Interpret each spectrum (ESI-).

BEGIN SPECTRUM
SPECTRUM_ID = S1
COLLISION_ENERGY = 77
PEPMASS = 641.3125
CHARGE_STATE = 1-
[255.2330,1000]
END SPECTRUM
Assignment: Tentative formulas, best first: C40H41N4O4- (score 0.09, explains 100%). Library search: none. Observed at 43 s.

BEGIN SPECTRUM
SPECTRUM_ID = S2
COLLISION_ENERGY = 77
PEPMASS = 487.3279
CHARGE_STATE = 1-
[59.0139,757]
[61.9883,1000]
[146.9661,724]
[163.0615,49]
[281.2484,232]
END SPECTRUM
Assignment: Tentative composition C26H47O8-. Some main peaks are unassigned, so the spectrum may be mixed. Observed at 46 s.

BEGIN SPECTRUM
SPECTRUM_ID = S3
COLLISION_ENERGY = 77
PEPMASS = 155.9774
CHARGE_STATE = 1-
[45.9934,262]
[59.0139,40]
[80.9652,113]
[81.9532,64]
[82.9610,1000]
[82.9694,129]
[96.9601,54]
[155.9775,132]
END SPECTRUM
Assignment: Likely inorganic or metal-containing ion. (p = 0.80). Observed at 49 s.

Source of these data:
Organism: Mus musculus
Acquired on: Thermo orbitrap exploris 240
Treatment: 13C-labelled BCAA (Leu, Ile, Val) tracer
Material: differentiated brown adipocytes
Time: 24 h
Genotype: control (empty vector)
Sample: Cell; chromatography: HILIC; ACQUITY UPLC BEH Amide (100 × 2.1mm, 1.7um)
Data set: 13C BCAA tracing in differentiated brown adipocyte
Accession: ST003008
